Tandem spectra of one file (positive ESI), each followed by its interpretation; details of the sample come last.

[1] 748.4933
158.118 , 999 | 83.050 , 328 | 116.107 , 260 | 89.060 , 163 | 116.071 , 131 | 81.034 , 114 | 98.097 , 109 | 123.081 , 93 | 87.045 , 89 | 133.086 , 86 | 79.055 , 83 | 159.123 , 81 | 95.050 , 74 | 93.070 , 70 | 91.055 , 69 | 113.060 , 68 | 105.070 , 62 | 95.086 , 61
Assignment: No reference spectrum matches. Formula candidates: C49H66NO5+ (score 0.27, explains 96%); C42H71NO8P+ (score 0.12, explains 96%). By mass alone: 158.118 C8H16NO2+, 133.086 C6H13O3+, 116.107 C6H14NO+, 116.071 C5H10NO2+, 113.060 C6H9O2+, 105.070 C8H9+, 98.097 C6H12N+, 95.086 C7H11+, 95.050 C6H7O+, 93.070 C7H9+, 91.055 C7H7+, 89.060 C4H9O2+, 87.045 C4H7O2+, 83.050 C5H7O+, 81.034 C5H5O+, 79.055 C6H7+. Possible markers: 89.060 (polyethylene glycol unit). Elutes at 4.1 min.

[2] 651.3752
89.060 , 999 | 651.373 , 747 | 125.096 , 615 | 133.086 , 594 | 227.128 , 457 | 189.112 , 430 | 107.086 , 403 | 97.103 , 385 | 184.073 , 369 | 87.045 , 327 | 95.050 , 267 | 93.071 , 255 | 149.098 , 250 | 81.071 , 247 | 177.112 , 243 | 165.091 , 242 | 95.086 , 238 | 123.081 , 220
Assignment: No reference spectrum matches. No formula scored well. By mass alone: 133.086 C6H13O3+, 125.096 C8H13O+, 107.086 C8H11+, 95.086 C7H11+, 95.050 C6H7O+, 89.060 C4H9O2+, 87.045 C4H7O2+. Possible markers: 133.086 (polyethylene glycol unit), 89.060 (polyethylene glycol unit). Elutes at 4.4 min.

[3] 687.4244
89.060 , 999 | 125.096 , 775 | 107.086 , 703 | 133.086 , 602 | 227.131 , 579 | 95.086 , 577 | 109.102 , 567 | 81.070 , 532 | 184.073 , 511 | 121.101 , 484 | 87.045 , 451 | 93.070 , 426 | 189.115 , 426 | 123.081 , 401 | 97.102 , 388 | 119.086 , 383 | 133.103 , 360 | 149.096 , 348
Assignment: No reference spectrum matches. No formula scored well. By mass alone: 149.096 C10H13O+, 133.086 C6H13O3+, 125.096 C8H13O+, 121.101 C9H13+, 119.086 C9H11+, 109.102 C8H13+, 107.086 C8H11+, 97.102 C7H13+, 95.086 C7H11+, 93.070 C7H9+, 89.060 C4H9O2+, 87.045 C4H7O2+, 81.070 C6H9+. Possible markers: 133.086 (polyethylene glycol unit), 89.060 (polyethylene glycol unit). Elutes at 5.0 min.

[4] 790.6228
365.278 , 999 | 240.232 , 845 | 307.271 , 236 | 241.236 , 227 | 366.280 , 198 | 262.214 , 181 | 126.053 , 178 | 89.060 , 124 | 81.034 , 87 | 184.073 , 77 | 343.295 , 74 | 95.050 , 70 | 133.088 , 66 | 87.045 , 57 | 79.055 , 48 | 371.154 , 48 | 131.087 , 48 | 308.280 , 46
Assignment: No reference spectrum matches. No formula scored well. By mass alone: 89.060 C4H9O2+, 81.034 C5H5O+. Elutes at 4.3 min.

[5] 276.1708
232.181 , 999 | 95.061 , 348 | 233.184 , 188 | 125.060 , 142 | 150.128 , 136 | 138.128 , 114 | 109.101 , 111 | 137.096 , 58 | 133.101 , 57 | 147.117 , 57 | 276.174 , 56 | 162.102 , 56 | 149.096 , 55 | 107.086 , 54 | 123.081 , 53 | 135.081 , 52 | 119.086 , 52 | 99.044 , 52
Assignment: Ion formula C15H22N3O2+; adduct and structure open. This scan alone may not settle the call. Confidence 0.90. Elutes at 3.0 min.
Peaks: m/z 95.061 C5H7N2+; m/z 99.044 C5H7O2+; m/z 107.086 C8H11+; m/z 109.101 C8H13+; m/z 119.086 C9H11+; m/z 125.060 C7H9O2+; m/z 133.101 C10H13+; m/z 135.081 C9H11O+; m/z 137.096 C9H13O+; m/z 138.128 C9H16N+; m/z 147.117 C11H15+; m/z 149.096 C10H13O+; m/z 150.128 C10H16N+; m/z 162.102 C9H12N3+; m/z 232.181 C14H22N3+ (CO2 lost); m/z 276.174 C15H22N3O2+ precursor
Chance of each structure for C15H21N3O2 [M+H]+: CCCCCc1cccn1C(Cc1cnc[nH]1)C(=O)O (in silico) 10%; not listed 90%

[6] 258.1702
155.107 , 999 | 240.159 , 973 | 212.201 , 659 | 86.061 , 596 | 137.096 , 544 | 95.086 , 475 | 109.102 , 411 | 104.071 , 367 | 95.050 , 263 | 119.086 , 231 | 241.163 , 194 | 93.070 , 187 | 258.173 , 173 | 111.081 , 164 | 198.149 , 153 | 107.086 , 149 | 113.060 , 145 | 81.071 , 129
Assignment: C13H24NO4+; most likely C13H23NO4 as [M+H]+. No structure assigned. Confidence 0.82. Elutes at 3.2 min.
Peaks: m/z 86.061 C4H8NO+; m/z 93.070 C7H9+; m/z 95.050 C6H7O+; m/z 95.086 C7H11+; m/z 104.071 C4H10NO2+; m/z 107.086 C8H11+; m/z 109.102 C8H13+; m/z 111.081 C7H11O+; m/z 113.060 C6H9O2+; m/z 119.086 C9H11+; m/z 137.096 C9H13O+; m/z 155.107 C9H15O2+; m/z 198.149 C11H20NO2+ (C2H4O2 lost); m/z 240.159 C13H22NO3+ (H2O lost)

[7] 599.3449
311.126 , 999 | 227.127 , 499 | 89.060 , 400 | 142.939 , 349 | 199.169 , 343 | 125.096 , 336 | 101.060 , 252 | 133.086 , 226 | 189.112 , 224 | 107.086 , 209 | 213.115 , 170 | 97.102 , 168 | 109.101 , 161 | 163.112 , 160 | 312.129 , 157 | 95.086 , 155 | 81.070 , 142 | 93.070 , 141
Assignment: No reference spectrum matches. Formula candidates: C30H52N2O8P+ (score 0.13, explains 94%). By mass alone: 133.086 C6H13O3+, 125.096 C8H13O+, 109.101 C8H13+, 107.086 C8H11+, 101.060 C5H9O2+, 97.102 C7H13+, 95.086 C7H11+, 93.070 C7H9+, 89.060 C4H9O2+, 81.070 C6H9+. Possible markers: 133.086 (polyethylene glycol unit), 89.060 (polyethylene glycol unit). Elutes at 5.0 min.

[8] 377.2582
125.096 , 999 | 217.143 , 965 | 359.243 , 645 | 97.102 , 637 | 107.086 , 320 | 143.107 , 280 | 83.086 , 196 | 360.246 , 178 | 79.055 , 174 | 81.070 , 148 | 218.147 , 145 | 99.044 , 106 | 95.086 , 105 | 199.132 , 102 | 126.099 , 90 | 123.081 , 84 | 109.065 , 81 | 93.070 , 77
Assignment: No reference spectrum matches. No formula scored well. By mass alone: 143.107 C8H15O2+, 125.096 C8H13O+, 109.065 C7H9O+, 107.086 C8H11+, 99.044 C5H7O2+, 97.102 C7H13+, 95.086 C7H11+, 93.070 C7H9+, 83.086 C6H11+, 81.070 C6H9+, 79.055 C6H7+. Elutes at 3.6 min.

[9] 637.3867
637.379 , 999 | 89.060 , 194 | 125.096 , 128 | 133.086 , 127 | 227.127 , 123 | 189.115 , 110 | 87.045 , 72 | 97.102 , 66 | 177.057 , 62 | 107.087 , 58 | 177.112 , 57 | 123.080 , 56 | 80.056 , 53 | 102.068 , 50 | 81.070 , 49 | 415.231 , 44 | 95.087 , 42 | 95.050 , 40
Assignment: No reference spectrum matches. No formula scored well. By mass alone: 133.086 C6H13O3+, 125.096 C8H13O+, 97.102 C7H13+, 95.050 C6H7O+, 89.060 C4H9O2+, 81.070 C6H9+. Possible markers: 133.086 (polyethylene glycol unit), 89.060 (polyethylene glycol unit). Elutes at 4.4 min.

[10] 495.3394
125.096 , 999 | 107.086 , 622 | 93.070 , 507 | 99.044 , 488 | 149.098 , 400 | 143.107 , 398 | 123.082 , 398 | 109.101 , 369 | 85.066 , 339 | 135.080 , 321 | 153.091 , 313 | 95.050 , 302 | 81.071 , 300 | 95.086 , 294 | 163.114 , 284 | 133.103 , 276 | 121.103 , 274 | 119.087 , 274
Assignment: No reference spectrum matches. No formula scored well. By mass alone: 143.107 C8H15O2+, 135.080 C9H11O+, 125.096 C8H13O+, 109.101 C8H13+, 107.086 C8H11+, 99.044 C5H7O2+, 95.086 C7H11+, 95.050 C6H7O+, 93.070 C7H9+, 81.071 C6H9+. Elutes at 4.3 min.

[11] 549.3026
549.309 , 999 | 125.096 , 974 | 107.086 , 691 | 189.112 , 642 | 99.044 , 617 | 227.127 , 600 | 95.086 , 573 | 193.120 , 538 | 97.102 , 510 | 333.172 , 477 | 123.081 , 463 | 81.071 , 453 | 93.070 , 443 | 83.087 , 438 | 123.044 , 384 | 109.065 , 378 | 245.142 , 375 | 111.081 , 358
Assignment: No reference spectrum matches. No formula scored well. By mass alone: 125.096 C8H13O+, 111.081 C7H11O+, 109.065 C7H9O+, 107.086 C8H11+, 99.044 C5H7O2+, 97.102 C7H13+, 95.086 C7H11+, 93.070 C7H9+, 81.071 C6H9+. Elutes at 4.6 min.

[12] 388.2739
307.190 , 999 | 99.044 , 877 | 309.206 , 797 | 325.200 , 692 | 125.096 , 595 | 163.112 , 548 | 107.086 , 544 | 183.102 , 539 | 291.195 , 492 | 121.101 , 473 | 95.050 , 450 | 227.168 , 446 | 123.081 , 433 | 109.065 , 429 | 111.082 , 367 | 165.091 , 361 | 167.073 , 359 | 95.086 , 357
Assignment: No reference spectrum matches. No formula scored well. By mass alone: 125.096 C8H13O+, 121.101 C9H13+, 109.065 C7H9O+, 107.086 C8H11+, 99.044 C5H7O2+, 95.086 C7H11+, 95.050 C6H7O+. Elutes at 3.1 min.

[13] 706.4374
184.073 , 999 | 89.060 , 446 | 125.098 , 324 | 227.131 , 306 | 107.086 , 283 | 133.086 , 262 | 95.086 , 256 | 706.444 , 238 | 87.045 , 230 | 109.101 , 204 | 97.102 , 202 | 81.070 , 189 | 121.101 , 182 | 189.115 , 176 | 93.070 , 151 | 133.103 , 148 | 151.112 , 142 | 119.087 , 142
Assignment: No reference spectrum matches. No formula scored well. By mass alone: 151.112 C10H15O+, 133.086 C6H13O3+, 121.101 C9H13+, 109.101 C8H13+, 107.086 C8H11+, 97.102 C7H13+, 95.086 C7H11+, 93.070 C7H9+, 89.060 C4H9O2+, 87.045 C4H7O2+, 81.070 C6H9+. Possible markers: 133.086 (polyethylene glycol unit), 89.060 (polyethylene glycol unit). Elutes at 5.1 min.

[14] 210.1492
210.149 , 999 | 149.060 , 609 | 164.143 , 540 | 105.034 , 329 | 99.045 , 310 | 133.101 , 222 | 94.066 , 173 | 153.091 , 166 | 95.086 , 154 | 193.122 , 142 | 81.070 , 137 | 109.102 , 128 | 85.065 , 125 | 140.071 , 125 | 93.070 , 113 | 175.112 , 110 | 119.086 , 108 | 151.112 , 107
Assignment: C12H20NO2+; most likely C12H19NO2 as [M+H]+. No structure assigned. Confidence 0.99. Elutes at 4.9 min.
Peaks: m/z 81.070 C6H9+; m/z 85.065 C5H9O+; m/z 93.070 C7H9+; m/z 94.066 C6H8N+; m/z 95.086 C7H11+; m/z 99.045 C5H7O2+; m/z 105.034 C7H5O+; m/z 109.102 C8H13+; m/z 119.086 C9H11+ (C3H9NO2 lost); m/z 133.101 C10H13+ (C2H7NO2 lost); m/z 140.071 C7H10NO2+ (C5H10 lost); m/z 151.112 C10H15O+ (C2H5NO lost); m/z 153.091 C9H13O2+ (C3H7N lost); m/z 164.143 C11H18N+ (CH2O2 lost); m/z 175.112 C12H15O+ (H2O + NH3 lost); m/z 193.122 C12H17O2+ (NH3 lost); m/z 210.149 C12H20NO2+ precursor

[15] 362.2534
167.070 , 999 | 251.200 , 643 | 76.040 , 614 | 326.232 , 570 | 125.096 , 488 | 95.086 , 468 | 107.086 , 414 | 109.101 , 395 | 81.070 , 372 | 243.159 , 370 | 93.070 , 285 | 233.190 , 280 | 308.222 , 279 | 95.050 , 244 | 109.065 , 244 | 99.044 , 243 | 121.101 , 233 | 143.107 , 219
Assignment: C18H36NO6+; most likely C18H35NO6 as [M+H]+. No structure assigned. Class: Carboxylic acids and derivatives. This scan alone may not settle the call. Confidence 0.91. Elutes at 3.0 min.
Peaks: m/z 76.040 C2H6NO2+; m/z 81.070 C6H9+; m/z 93.070 C7H9+; m/z 95.050 C6H7O+; m/z 95.086 C7H11+; m/z 99.044 C5H7O2+; m/z 107.086 C8H11+; m/z 109.065 C7H9O+; m/z 109.101 C8H13+; m/z 121.101 C9H13+; m/z 125.096 C8H13O+; m/z 143.107 C8H15O2+; m/z 167.070 C9H11O3+; m/z 233.190 C16H25O+; m/z 243.159 C13H23O4+; m/z 251.200 C16H27O2+; m/z 308.222 C18H30NO3+ (3 H2O lost); m/z 326.232 C18H32NO4+ (2 H2O lost)
Chance of each structure for C18H35NO6 [M+H]+: O=C(O)CNC(=O)CCCCCCCC(O)C(O)CCCCCCO (in silico) 16%; not listed 84%

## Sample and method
Organism: Homo sapiens
Acquired on: Q Exactive
Study design: Untargeted LC-MS/MS of human skin swabs collected after people interacted with public drinking fountains, as a course project.
Material: skin swab
Dataset: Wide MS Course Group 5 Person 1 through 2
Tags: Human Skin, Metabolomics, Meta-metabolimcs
